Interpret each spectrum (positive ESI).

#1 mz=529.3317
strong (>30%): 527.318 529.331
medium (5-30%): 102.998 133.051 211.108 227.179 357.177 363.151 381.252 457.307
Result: By mass alone: 133.051 C6H5N4+. RT = 3.6 min

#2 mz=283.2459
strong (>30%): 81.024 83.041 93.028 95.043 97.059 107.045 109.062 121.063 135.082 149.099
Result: Not annotated. RT = 3.6 min

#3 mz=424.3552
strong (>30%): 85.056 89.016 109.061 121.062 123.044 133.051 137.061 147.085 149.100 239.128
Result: By mass alone: 133.051 C6H5N4+. RT = 3.6 min

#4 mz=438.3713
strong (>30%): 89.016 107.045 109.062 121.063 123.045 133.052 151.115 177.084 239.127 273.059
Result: No annotation. RT = 3.8 min

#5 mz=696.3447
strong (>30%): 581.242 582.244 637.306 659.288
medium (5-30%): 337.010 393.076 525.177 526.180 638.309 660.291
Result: Ranked ion formulas (unconfirmed): C44H46N3O5+, score 0.11. RT = 3.9 min

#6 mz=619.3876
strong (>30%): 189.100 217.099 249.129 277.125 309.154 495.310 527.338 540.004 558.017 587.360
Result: Precursor loses CH4O to 587.360. RT = 3.9 min

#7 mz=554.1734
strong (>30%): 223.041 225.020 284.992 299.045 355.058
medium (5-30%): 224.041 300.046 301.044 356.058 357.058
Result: Ranked ion formulas (unconfirmed): C29H27F3N3O3S+, score 0.41. RT = 4.0 min

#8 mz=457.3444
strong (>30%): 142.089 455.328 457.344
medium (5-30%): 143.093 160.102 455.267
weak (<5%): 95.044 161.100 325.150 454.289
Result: No confident match or formula. RT = 4.0 min

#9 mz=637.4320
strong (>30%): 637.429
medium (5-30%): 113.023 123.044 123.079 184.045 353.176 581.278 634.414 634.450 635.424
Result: By mass alone: 113.023 C5H5O3+. RT = 4.0 min

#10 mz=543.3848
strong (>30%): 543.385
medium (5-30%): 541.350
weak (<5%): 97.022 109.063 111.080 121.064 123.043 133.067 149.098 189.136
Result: No confident match or formula. RT = 4.1 min

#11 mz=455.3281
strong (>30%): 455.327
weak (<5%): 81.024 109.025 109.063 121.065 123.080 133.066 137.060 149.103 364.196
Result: By mass alone: 137.060 C8H9O2+, 123.080 C8H11O+, 121.065 C8H9O+. RT = 4.1 min

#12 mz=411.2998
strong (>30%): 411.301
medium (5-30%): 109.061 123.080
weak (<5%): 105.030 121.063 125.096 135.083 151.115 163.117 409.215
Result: By mass alone: 123.080 C8H11O+. RT = 4.1 min

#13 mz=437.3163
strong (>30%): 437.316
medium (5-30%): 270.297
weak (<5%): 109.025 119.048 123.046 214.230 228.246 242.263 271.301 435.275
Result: Ion formula probably C28H41N2O2+. This scan alone may not settle the call. RT = 4.1 min

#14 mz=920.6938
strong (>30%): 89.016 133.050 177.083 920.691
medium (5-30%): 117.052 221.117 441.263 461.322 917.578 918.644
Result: By mass alone: 133.050 C5H9O4+. RT = 4.2 min

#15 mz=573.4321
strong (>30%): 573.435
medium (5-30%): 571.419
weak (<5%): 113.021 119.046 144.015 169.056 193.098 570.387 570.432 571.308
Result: Not annotated. RT = 4.3 min

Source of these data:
Species: Pseudo-nitzschia multistriata
Acquired on: impact HD
Sample: material: culture supernatant (exometabolome); extract: methanol; C18 solid phase extraction
Title: Pseudo-nitzschia multistriata
Tags: Pseudo-nitzschia, Natural Products, Endometabolome, Exometabolome
